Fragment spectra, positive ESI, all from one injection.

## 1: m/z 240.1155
mz:55.055 int:5610 C4H7+
mz:57.071 int:7414 C4H9+
mz:69.071 int:10000 C5H9+
mz:81.070 int:3715 C6H9+
mz:83.086 int:7232 C6H11+
mz:95.086 int:5434 C7H11+
mz:97.102 int:4393 C7H13+
mz:109.101 int:3962 C8H13+
mz:205.195 int:5706
mz:223.205 int:4462
Interpretation: Tentative composition C13H19ClNO+. Retention 550 s.

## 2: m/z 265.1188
mz:55.055 int:7321 C4H7+
mz:67.055 int:4791 C5H7+
mz:69.071 int:8093 C5H9+
mz:81.071 int:10000 C6H9+
mz:83.086 int:7238 C6H11+
mz:93.070 int:6619 C7H9+
mz:95.086 int:7675 C7H11+
mz:97.102 int:5599 C7H13+
mz:121.102 int:4752 C9H13+
mz:247.242 int:4740
Interpretation: Ion formula C13H17N2O4+; adduct and structure open. A better scan would help confirm this. Retention 550 s.

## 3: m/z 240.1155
mz:55.055 int:5395 C4H7+
mz:57.071 int:7453 C4H9+
mz:69.071 int:10000 C5H9+
mz:71.086 int:3051 C5H11+
mz:83.086 int:7831 C6H11+
mz:95.086 int:3781 C7H11+
mz:97.101 int:3472 C7H13+
mz:109.101 int:3377 C8H13+
mz:205.195 int:4293
mz:223.206 int:4416
Interpretation: Tentative composition C13H19ClNO+. Retention 551 s.

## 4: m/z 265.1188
mz:55.055 int:8408 C4H7+
mz:67.055 int:4581 C5H7+
mz:69.071 int:10000 C5H9+
mz:81.071 int:6659 C6H9+
mz:83.086 int:7570 C6H11+
mz:93.070 int:7500 C7H9+
mz:95.086 int:7249 C7H11+
mz:97.065 int:5587 C6H9O+
mz:109.101 int:4267 C8H13+
mz:121.102 int:6187 C9H13+
Interpretation: Ion formula C13H17N2O4+; adduct and structure open. A better scan would help confirm this. Retention 551 s.

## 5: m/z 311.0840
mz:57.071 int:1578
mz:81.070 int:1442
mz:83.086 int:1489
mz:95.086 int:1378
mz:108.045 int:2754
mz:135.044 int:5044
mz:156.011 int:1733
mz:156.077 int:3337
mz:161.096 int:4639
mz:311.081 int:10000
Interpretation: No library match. No confident formula. Small ions: 108.045 C6H6NO+, 95.086 C7H11+, 83.086 C6H11+. Retention 551 s.

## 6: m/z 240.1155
mz:55.055 int:3835 C4H7+
mz:57.071 int:10000 C4H9+
mz:69.071 int:8368 C5H9+
mz:71.086 int:5130 C5H11+
mz:81.070 int:3640 C6H9+
mz:83.086 int:6178 C6H11+
mz:95.086 int:6503 C7H11+
mz:109.101 int:4619 C8H13+
mz:205.195 int:4096
mz:223.205 int:3629
Interpretation: Tentative composition C13H19ClNO+. Retention 552 s.

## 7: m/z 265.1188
mz:55.055 int:5832 C4H7+
mz:67.055 int:7187 C5H7+
mz:69.070 int:7719 C5H9+
mz:81.070 int:7724 C6H9+
mz:83.086 int:5174 C6H11+
mz:93.070 int:6208 C7H9+
mz:95.086 int:10000 C7H11+
mz:97.065 int:6234 C6H9O+
mz:121.101 int:5975 C9H13+
mz:247.130 int:4741
Interpretation: Ion formula C13H17N2O4+; adduct and structure open. A better scan would help confirm this. Retention 552 s.

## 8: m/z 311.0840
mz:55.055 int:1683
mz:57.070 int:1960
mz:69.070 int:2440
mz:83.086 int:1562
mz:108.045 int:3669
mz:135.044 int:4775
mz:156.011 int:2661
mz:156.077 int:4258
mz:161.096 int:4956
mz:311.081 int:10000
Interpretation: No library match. No confident formula. Small ions: 108.045 C6H6NO+, 83.086 C6H11+. Retention 553 s.

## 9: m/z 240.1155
mz:55.055 int:4181 C4H7+
mz:57.071 int:10000 C4H9+
mz:69.071 int:6839 C5H9+
mz:71.086 int:4589 C5H11+
mz:81.070 int:3507 C6H9+
mz:83.086 int:5972 C6H11+
mz:95.086 int:7647 C7H11+
mz:97.101 int:2950 C7H13+
mz:109.101 int:3498 C8H13+
mz:205.195 int:3076
Interpretation: Tentative composition C13H19ClNO+. Retention 553 s.

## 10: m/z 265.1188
mz:55.055 int:5321 C4H7+
mz:67.054 int:4878 C5H7+
mz:69.070 int:4966 C5H9+
mz:81.070 int:10000 C6H9+
mz:83.086 int:5657 C6H11+
mz:91.055 int:3747 C7H7+
mz:93.070 int:3983 C7H9+
mz:95.086 int:8913 C7H11+
mz:109.065 int:3574 C7H9O+
mz:207.100 int:3489
Interpretation: Ion formula C13H17N2O4+; adduct and structure open. A better scan would help confirm this. Retention 554 s.

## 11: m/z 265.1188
mz:57.071 int:6300 C4H9+
mz:67.055 int:7293 C5H7+
mz:69.071 int:5988 C5H9+
mz:79.055 int:5732 C6H7+
mz:81.070 int:9251 C6H9+
mz:93.070 int:6975 C7H9+
mz:95.086 int:10000 C7H11+
mz:107.086 int:6612 C8H11+
mz:109.065 int:6203 C7H9O+
mz:119.086 int:7509 C9H11+
Interpretation: Ion formula C13H17N2O4+; adduct and structure open. A better scan would help confirm this. Retention 554 s.

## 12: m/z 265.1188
mz:55.055 int:6374 C4H7+
mz:69.070 int:5437 C5H9+
mz:81.070 int:8630 C6H9+
mz:93.070 int:5516 C7H9+
mz:95.086 int:10000 C7H11+
mz:97.065 int:5173 C6H9O+
mz:99.045 int:6646 C5H7O2+
mz:107.086 int:8276 C8H11+
mz:109.101 int:6894 C8H13+
mz:111.081 int:7244 C7H11O+
Interpretation: Ion formula C13H17N2O4+; adduct and structure open. A better scan would help confirm this. Retention 555 s.

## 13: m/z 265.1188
mz:55.055 int:8045 C4H7+
mz:67.055 int:5627 C5H7+
mz:69.070 int:6270 C5H9+
mz:71.050 int:6955 C4H7O+
mz:81.070 int:10000 C6H9+
mz:95.086 int:8735 C7H11+
mz:99.044 int:5547 C5H7O2+
mz:107.086 int:8858 C8H11+
mz:131.086 int:5313 C10H11+
mz:205.122 int:5654
Interpretation: Tentative composition C13H17N2O4+. Retention 555 s.

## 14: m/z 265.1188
mz:67.055 int:4838 C5H7+
mz:81.070 int:10000 C6H9+
mz:93.070 int:6506 C7H9+
mz:95.086 int:8586 C7H11+
mz:97.066 int:4410 C6H9O+
mz:107.085 int:7590 C8H11+
mz:109.065 int:6132 C7H9O+
mz:109.101 int:4299 C8H13+
mz:123.081 int:4242 C8H11O+
mz:147.080 int:4147 C10H11O+
Interpretation: Tentative composition C13H17N2O4+. Retention 556 s.

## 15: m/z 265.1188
mz:55.055 int:5420 C4H7+
mz:69.071 int:7448 C5H9+
mz:81.071 int:10000 C6H9+
mz:95.050 int:6945 C6H7O+
mz:95.086 int:9160 C7H11+
mz:97.102 int:5220 C7H13+
mz:107.086 int:8961 C8H11+
mz:123.080 int:5578 C8H11O+
mz:147.081 int:5258 C10H11O+
mz:247.132 int:6010
Interpretation: Tentative composition C13H17N2O4+. Retention 557 s.

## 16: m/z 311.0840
mz:57.071 int:1707 C4H9+
mz:69.071 int:1531 C5H9+
mz:95.086 int:1793 C7H11+
mz:108.045 int:3713 C6H6NO+
mz:135.044 int:3997 C8H7O2+
mz:156.011 int:2725 C6H6NO2S+
mz:156.077 int:6074 C6H10N3O2+
mz:161.096 int:3110
mz:294.287 int:1570
mz:311.081 int:10000 C12H15N4O4S+ precursor
Interpretation: C12H15N4O4S+; most likely C12H14N4O4S as [M+H]+. No structure assigned. Retention 557 s.

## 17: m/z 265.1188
mz:55.055 int:7194 C4H7+
mz:81.070 int:8505 C6H9+
mz:83.049 int:7514 C5H7O+
mz:93.070 int:8118 C7H9+
mz:95.086 int:8893 C7H11+
mz:107.086 int:10000 C8H11+
mz:109.065 int:7004 C7H9O+
mz:135.080 int:6715 C9H11O+
mz:145.101 int:5971 C11H13+
mz:184.868 int:5296
Interpretation: Tentative composition C13H17N2O4+. Retention 558 s.

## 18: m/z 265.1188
mz:57.070 int:6426 C4H9+
mz:67.055 int:9088 C5H7+
mz:69.070 int:5919 C5H9+
mz:79.055 int:5739 C6H7+
mz:81.070 int:10000 C6H9+
mz:93.070 int:7882 C7H9+
mz:111.081 int:6055 C7H11O+
mz:121.065 int:6114 C8H9O+
mz:224.057 int:5103
mz:247.132 int:7085
Interpretation: Tentative composition C13H17N2O4+. Retention 559 s.
Chance of each structure for C13H16N2O4 [M+H]+: 0.24 C#CCC1CC(n2cc(C)c(=O)[nH]c2=O)OC1CO; 0.76 not listed

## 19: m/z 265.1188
mz:55.055 int:7620 C4H7+
mz:69.070 int:5120 C5H9+
mz:71.050 int:5035 C4H7O+
mz:81.070 int:10000 C6H9+
mz:93.070 int:6660 C7H9+
mz:97.065 int:4648 C6H9O+
mz:107.086 int:6146 C8H11+
mz:109.101 int:5263 C8H13+
mz:121.102 int:9342 C9H13+
mz:247.168 int:6196
Interpretation: Tentative composition C13H17N2O4+. Retention 559 s.

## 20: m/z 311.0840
mz:55.055 int:1237 C4H7+
mz:81.070 int:1450 C6H9+
mz:92.050 int:975 C6H6N+
mz:95.086 int:1290 C7H11+
mz:108.045 int:3081 C6H6NO+
mz:135.044 int:2952 C8H7O2+
mz:156.012 int:2183 C6H6NO2S+
mz:156.077 int:4263 C6H10N3O2+
mz:161.096 int:2693
mz:311.080 int:10000 C12H15N4O4S+ precursor
Interpretation: C12H15N4O4S+; most likely C12H14N4O4S as [M+H]+. No structure assigned. Retention 560 s.

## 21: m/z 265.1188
mz:71.050 int:8596 C4H7O+
mz:81.070 int:6447 C6H9+
mz:83.049 int:6301 C5H7O+
mz:89.107 int:5607
mz:93.070 int:10000 C7H9+
mz:95.086 int:6759 C7H11+
mz:97.065 int:6439 C6H9O+
mz:109.065 int:8746 C7H9O+
Interpretation: Tentative composition C13H17N2O4+. Retention 560 s.

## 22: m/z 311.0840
mz:69.070 int:2188 C5H9+
mz:83.086 int:1337 C6H11+
mz:92.050 int:1786 C6H6N+
mz:95.086 int:1453 C7H11+
mz:108.045 int:4146 C6H6NO+
mz:135.044 int:3425 C8H7O2+
mz:156.011 int:4973 C6H6NO2S+
mz:156.077 int:6797 C6H10N3O2+
mz:161.096 int:3779
mz:311.081 int:10000 C12H15N4O4S+ precursor
Interpretation: C12H15N4O4S+; most likely C12H14N4O4S as [M+H]+. No structure assigned. Retention 560 s.

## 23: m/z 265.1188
mz:51.955 int:5529
mz:64.075 int:4733
mz:68.050 int:5237 C4H6N+
mz:93.071 int:10000 C7H9+
mz:95.050 int:5046 C6H7O+
mz:95.086 int:9095 C7H11+
mz:173.870 int:5884
mz:196.094 int:4973
mz:247.133 int:5993
Interpretation: C13H17N2O4+; most likely C13H16N2O4 as [M+H]+. No structure assigned. A better scan would help confirm this. Retention 561 s.

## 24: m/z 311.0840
mz:81.070 int:1134 C6H9+
mz:92.050 int:1024 C6H6N+
mz:93.070 int:969 C7H9+
mz:95.086 int:1304 C7H11+
mz:108.045 int:2434 C6H6NO+
mz:135.044 int:2083 C8H7O2+
mz:156.011 int:2744 C6H6NO2S+
mz:156.077 int:5430 C6H10N3O2+
mz:161.096 int:2438
mz:311.081 int:10000 C12H15N4O4S+ precursor
Interpretation: C12H15N4O4S+; most likely C12H14N4O4S as [M+H]+. No structure assigned. Retention 561 s.

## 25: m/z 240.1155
mz:57.071 int:10000 C4H9+
mz:58.066 int:1732 C3H8N+
mz:69.071 int:1779 C5H9+
mz:71.086 int:3441 C5H11+
mz:81.070 int:2537 C6H9+
mz:83.086 int:2138 C6H11+
mz:85.102 int:2104 C6H13+
mz:95.086 int:5184 C7H11+
mz:109.102 int:2729 C8H13+
mz:183.174 int:1721
Interpretation: Tentative composition C13H19ClNO+. Retention 562 s.

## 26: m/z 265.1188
mz:66.886 int:5450
mz:71.049 int:6445 C4H7O+
mz:81.070 int:10000 C6H9+
mz:95.086 int:9107 C7H11+
mz:105.071 int:5301 C8H9+
mz:109.102 int:7995 C8H13+
mz:123.080 int:5744 C8H11O+
mz:144.893 int:5047
mz:200.205 int:7635
mz:205.122 int:5446
Interpretation: C13H17N2O4+; most likely C13H16N2O4 as [M+H]+. No structure assigned. A better scan would help confirm this. Retention 562 s.

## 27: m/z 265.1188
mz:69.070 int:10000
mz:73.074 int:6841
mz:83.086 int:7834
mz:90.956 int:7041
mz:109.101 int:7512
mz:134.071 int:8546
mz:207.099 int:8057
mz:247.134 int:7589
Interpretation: Ion formula C13H17N2O4+; adduct and structure open. A better scan would help confirm this. Retention 562 s.

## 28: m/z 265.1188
mz:69.071 int:6849 C5H9+
mz:81.070 int:10000 C6H9+
mz:83.086 int:6410 C6H11+
mz:95.086 int:7597 C7H11+
mz:109.065 int:7034 C7H9O+
mz:163.149 int:7042
Interpretation: Tentative composition C13H17N2O4+. Retention 563 s.

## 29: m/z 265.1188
mz:67.055 int:5664 C5H7+
mz:81.070 int:8009 C6H9+
mz:91.933 int:5341
mz:93.070 int:7253 C7H9+
mz:95.086 int:10000 C7H11+
mz:140.104 int:5572
mz:250.116 int:5796
Interpretation: Tentative composition C13H17N2O4+. Retention 564 s.

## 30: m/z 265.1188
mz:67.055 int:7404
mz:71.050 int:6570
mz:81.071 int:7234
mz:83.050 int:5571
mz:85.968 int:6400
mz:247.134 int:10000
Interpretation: Ion formula C13H17N2O4+; adduct and structure open. A better scan would help confirm this. Retention 564 s.

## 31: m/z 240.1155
mz:55.055 int:1706 C4H7+
mz:57.071 int:10000 C4H9+
mz:69.071 int:2484 C5H9+
mz:71.086 int:3609 C5H11+
mz:83.086 int:1852 C6H11+
mz:85.102 int:3201 C6H13+
mz:95.086 int:3385 C7H11+
mz:109.102 int:1712 C8H13+
mz:166.013 int:1437
mz:183.175 int:2270
Interpretation: Tentative composition C13H19ClNO+. Retention 565 s.

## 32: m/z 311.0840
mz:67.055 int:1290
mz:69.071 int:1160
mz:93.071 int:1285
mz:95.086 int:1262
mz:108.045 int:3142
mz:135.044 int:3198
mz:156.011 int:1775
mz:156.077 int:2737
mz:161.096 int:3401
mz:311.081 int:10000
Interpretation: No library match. No confident formula. Small ions: 108.045 C6H6NO+, 95.086 C7H11+, 67.055 C5H7+. Retention 565 s.

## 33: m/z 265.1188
mz:55.055 int:5152 C4H7+
mz:67.055 int:9664 C5H7+
mz:69.070 int:5983 C5H9+
mz:81.070 int:10000 C6H9+
mz:93.071 int:5976 C7H9+
mz:95.086 int:6183 C7H11+
mz:98.023 int:5242 C4H4NO2+
mz:105.070 int:6865 C8H9+
mz:114.061 int:4599
Interpretation: Tentative composition C13H17N2O4+. Retention 566 s.

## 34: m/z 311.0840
mz:55.055 int:1161 C4H7+
mz:81.071 int:1273 C6H9+
mz:83.086 int:1144 C6H11+
mz:92.050 int:1678 C6H6N+
mz:108.045 int:2267 C6H6NO+
mz:135.044 int:2421 C8H7O2+
mz:156.011 int:2413 C6H6NO2S+
mz:156.077 int:7144 C6H10N3O2+
mz:161.096 int:2837
mz:311.081 int:10000 C12H15N4O4S+ precursor
Interpretation: C12H15N4O4S+; most likely C12H14N4O4S as [M+H]+. No structure assigned. Retention 567 s.

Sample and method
Source given for the study: chemicals
Mass spectrometer: Q Exactive Plus
Preparation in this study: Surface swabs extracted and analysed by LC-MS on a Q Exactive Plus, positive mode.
Sample: door handle site: D; material: surface swab; setting: door handle; method: positive mode, Q Exactive Plus
Dataset: 06242021-swab-project- -run-by
